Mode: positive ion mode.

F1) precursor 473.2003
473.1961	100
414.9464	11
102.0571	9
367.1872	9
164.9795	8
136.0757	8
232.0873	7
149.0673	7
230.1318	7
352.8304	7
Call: Best ion formula, uncertain: C20H34NaO11+. This ion alone may not settle the call. Elutes at 240 s.

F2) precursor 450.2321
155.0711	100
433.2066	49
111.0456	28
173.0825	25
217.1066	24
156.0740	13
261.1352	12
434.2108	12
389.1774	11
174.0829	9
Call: Likely 1,4,7,14,17,20-hexaoxacyclohexacosane-8,13,21,26-tetrone, O=C1CCCCC(=O)OCCOCCOC(=O)CCCCC(=O)OCCOCCO1 (C20H32O10, [M+NH4]+). Class: Carboxylic acids and derivatives. Elutes at 281 s.
Chance of each structure for C20H32O10 [M+NH4]+: 1,4,7,14,17,20-hexaoxacyclohexacosane-8,13,21,26-tetrone, O=C1CCCCC(=O)OCCOCCOC(=O)CCCCC(=O)OCCOCCO1 0.72 | other 0.28

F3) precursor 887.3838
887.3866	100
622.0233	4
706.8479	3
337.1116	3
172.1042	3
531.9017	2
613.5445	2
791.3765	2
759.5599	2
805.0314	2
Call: Best ion formula, uncertain: C40H64NaO20+. This ion alone may not settle the call. Elutes at 360 s.

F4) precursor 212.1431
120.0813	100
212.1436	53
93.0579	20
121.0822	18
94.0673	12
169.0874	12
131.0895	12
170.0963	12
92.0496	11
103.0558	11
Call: C15H18N+; most likely C15H17N as [M+H]+. No structure assigned. Elutes at 464 s.
Chance of each structure for C15H17N [M+H]+: N-phenyl-4-propan-2-ylaniline, CC(C)c1ccc(Nc2ccccc2)cc1 0.19 | other 0.81

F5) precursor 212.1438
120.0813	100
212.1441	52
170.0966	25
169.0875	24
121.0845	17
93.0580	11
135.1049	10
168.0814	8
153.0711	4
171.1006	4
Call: Tentatively N-phenyl-4-propan-2-ylaniline, CC(C)c1ccc(Nc2ccccc2)cc1 (C15H17N, [M+H]+). Class: Benzene and substituted derivatives. Elutes at 429 s.
Chance of each structure for C15H17N [M+H]+: N-phenyl-4-propan-2-ylaniline, CC(C)c1ccc(Nc2ccccc2)cc1 0.66 | other 0.34

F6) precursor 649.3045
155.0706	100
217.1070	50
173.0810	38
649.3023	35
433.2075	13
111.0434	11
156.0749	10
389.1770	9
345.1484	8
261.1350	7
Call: Best ion formula, uncertain: C30H49O15+. Elutes at 328 s.
Chance of each structure for C30H48O15 [M+H]+: O=C1CCCCC(=O)OCCOCCOC(=O)CCCCC(=O)OCCOCCOC(=O)CCCCC(=O)OCCOCCO1 (in silico) 0.22 | other 0.78

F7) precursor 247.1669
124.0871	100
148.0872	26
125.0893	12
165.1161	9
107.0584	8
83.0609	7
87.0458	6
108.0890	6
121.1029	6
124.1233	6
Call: Best ion formula, uncertain: C16H23O2+. A better scan would help confirm this. Elutes at 464 s.

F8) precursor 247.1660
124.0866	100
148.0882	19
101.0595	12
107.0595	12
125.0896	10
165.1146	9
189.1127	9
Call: Best ion formula, uncertain: C16H23O2+. A better scan would help confirm this. Elutes at 527 s.

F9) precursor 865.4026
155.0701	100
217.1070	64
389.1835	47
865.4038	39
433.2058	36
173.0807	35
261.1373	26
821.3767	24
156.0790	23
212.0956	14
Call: C40H65O20+; most likely C40H64O20 as [M+H]+. No structure assigned. A better scan would help confirm this. Elutes at 361 s.
Chance of each structure for C40H64O20 [M+H]+: O=C1CCCCC(=O)OCCOCCOC(=O)CCCCC(=O)OCCOCCOC(=O)CCCCC(=O)OCCOCCOC(=O)CCCCC(=O)OCCOCCO1 (in silico) 0.15 | other 0.85

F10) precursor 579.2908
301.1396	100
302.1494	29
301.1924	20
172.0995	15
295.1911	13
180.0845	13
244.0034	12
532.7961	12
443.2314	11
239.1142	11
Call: Best ion formula, uncertain: C32H44NaO8+. This ion alone may not settle the call. Elutes at 430 s.

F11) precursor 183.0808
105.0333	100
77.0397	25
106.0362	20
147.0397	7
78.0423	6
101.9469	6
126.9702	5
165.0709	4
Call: Tentatively Benzophenone, O=C(c1ccccc1)c1ccccc1 (C13H10O, [M+H]+). A better scan would help confirm this. Elutes at 344 s.
Chance of each structure for C13H10O [M+H]+: Benzophenone, O=C(c1ccccc1)c1ccccc1 0.53 | other 0.47

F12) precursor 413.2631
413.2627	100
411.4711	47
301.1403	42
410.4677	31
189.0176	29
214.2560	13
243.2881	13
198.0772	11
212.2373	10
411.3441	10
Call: The ion is C24H38NaO4+. This ion alone may not settle the call. Elutes at 567 s.

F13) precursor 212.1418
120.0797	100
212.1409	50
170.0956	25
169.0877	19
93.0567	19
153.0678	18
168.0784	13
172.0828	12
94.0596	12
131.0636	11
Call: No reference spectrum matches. Tentative formulas, best first: C15H18N+, score 0.75. If right, neutral C15H17N, [M+H]+. Losses from the precursor: C3H6 to 170.0956, C3H9N to 153.0678. Elutes at 561 s.

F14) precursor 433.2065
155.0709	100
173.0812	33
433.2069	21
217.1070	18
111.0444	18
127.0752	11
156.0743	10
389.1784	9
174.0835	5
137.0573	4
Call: Tentatively 1,4,7,14,17,20-hexaoxacyclohexacosane-8,13,21,26-tetrone, O=C1CCCCC(=O)OCCOCCOC(=O)CCCCC(=O)OCCOCCO1 or a related isomer (C20H32O10, [M+H]+). Class: Carboxylic acids and derivatives. Elutes at 281 s.
Chance of each structure for C20H32O10 [M+H]+: 1,4,7,14,17,20-hexaoxacyclohexacosane-8,13,21,26-tetrone, O=C1CCCCC(=O)OCCOCCOC(=O)CCCCC(=O)OCCOCCO1 0.38 | other 0.62

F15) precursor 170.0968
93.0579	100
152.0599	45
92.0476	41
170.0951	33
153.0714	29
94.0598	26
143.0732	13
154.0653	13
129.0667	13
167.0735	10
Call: The ion is C12H12N+. A better scan would help confirm this. Elutes at 368 s.

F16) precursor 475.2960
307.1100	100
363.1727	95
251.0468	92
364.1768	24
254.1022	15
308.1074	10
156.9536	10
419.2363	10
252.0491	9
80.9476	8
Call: C28H44O4P+; most likely C28H43O4P as [M+H]+. No structure assigned. Class: Organic phosphoric acids and derivatives. Elutes at 494 s.
Chance of each structure for C28H43O4P [M+H]+: bis(2,4-ditert-butylphenyl) hydrogen phosphate, CC(C)(C)c1ccc(OP(=O)(O)Oc2ccc(C(C)(C)C)cc2C(C)(C)C)c(C(C)(C)C)c1 0.30 | bis(2,6-ditert-butylphenyl) hydrogen phosphate, CC(C)(C)c1cccc(C(C)(C)C)c1OP(=O)(O)Oc1c(C(C)(C)C)cccc1C(C)(C)C 0.07 | CC(C)(C)CC(C)(C)c1ccc(OP(=O)(O)Oc2ccc(C(C)(C)CC(C)(C)C)cc2)cc1 0.04 | bis(3,5-ditert-butylphenyl) hydrogen phosphate, CC(C)(C)c1cc(OP(=O)(O)Oc2cc(C(C)(C)C)cc(C(C)(C)C)c2)cc(C(C)(C)C)c1 0.03 | other 0.56

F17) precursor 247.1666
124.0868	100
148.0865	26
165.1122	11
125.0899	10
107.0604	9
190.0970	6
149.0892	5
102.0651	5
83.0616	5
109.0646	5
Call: Best ion formula, uncertain: C12H19N6+. Elutes at 496 s.

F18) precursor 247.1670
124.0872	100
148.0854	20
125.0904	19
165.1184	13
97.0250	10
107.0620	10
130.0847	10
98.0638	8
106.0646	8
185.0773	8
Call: Best ion formula, uncertain: C12H19N6+. A better scan would help confirm this. Elutes at 432 s.

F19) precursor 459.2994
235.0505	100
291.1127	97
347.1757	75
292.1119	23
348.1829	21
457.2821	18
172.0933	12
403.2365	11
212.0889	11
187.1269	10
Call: Best ion formula, uncertain: C28H40N2NaO2+. Elutes at 574 s.

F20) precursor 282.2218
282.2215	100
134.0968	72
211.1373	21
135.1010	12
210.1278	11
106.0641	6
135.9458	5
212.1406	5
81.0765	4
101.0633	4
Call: Tentatively DBDPA, CC(C)(C)c1ccc(Nc2ccc(C(C)(C)C)cc2)cc1 (C20H27N, [M+H]+). Class: Benzene and substituted derivatives. Elutes at 508 s.
Chance of each structure for C20H27N [M+H]+: DBDPA, CC(C)(C)c1ccc(Nc2ccc(C(C)(C)C)cc2)cc1 0.52 | N-phenyl-4-(2,4,4-trimethylpentan-2-yl)aniline, CC(C)(C)CC(C)(C)c1ccc(Nc2ccccc2)cc1 0.13 | other 0.35

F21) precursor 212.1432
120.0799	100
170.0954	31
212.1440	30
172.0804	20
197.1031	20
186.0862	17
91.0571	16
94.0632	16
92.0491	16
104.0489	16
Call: C15H18N+; most likely C15H17N as [M+H]+. No structure assigned. Some main peaks are unassigned, so the spectrum may be mixed. Elutes at 530 s.

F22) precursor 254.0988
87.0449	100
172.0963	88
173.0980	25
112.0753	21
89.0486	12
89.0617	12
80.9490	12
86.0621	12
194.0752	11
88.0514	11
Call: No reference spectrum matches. Tentative formulas, best first: C10H15F3NO3+, score 0.09. By mass alone: 89.0617 C4H9O2+, 87.0449 C4H7O2+. Elutes at 551 s.

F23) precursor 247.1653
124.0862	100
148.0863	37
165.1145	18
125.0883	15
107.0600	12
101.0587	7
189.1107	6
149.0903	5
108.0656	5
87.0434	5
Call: Best ion formula, uncertain: C12H19N6+. Elutes at 560 s.

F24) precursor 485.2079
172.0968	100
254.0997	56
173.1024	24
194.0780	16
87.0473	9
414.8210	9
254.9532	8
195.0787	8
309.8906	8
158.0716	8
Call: Best ion formula, uncertain: C20H34N2NaO10+. A better scan would help confirm this. Elutes at 171 s.

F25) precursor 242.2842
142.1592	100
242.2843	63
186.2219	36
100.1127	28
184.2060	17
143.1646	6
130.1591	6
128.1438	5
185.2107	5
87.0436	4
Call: Tentatively Tetrabutylammonium, CCCC[N+](CCCC)(CCCC)CCCC (C16H36N, [M]+). Class: Organonitrogen compounds. Elutes at 288 s.
Chance of each structure for C16H36N [M]+: Tetrabutylammonium, CCCC[N+](CCCC)(CCCC)CCCC 0.53 | other 0.47

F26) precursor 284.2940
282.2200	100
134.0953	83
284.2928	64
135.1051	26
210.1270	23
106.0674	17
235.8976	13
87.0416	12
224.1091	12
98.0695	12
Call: Best ion formula, uncertain: C18H38NO+. A better scan would help confirm this. Some main peaks are unassigned, so the spectrum may be mixed. Elutes at 527 s.

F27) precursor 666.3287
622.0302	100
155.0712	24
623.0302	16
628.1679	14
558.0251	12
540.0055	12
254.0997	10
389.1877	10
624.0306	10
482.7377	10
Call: Best ion formula, uncertain: C30H52NO15+. A better scan would help confirm this. Some main peaks are unassigned, so the spectrum may be mixed. Elutes at 331 s.

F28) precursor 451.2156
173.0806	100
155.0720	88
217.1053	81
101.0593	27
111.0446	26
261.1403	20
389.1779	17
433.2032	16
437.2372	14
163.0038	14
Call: Best ion formula, uncertain: C20H35O11+. Elutes at 240 s.

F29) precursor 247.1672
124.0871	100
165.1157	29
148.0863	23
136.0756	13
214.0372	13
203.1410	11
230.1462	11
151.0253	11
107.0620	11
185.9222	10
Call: Best ion formula, uncertain: C12H19N6+. A better scan would help confirm this. Elutes at 357 s.

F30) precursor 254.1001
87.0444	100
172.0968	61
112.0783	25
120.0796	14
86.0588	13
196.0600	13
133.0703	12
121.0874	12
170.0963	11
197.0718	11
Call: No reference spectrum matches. Tentative formulas, best first: C12H16NO5+, score 0.23. By mass alone: 87.0444 C4H7O2+, 86.0588 C4H8NO+. Elutes at 519 s.

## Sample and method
MS platform: maXis
Method: C18 reversed phase, positive mode, LC-MS/MS, maXis Impact
Run type: blank
Project: Swab background analysis of catchall buccal swabs
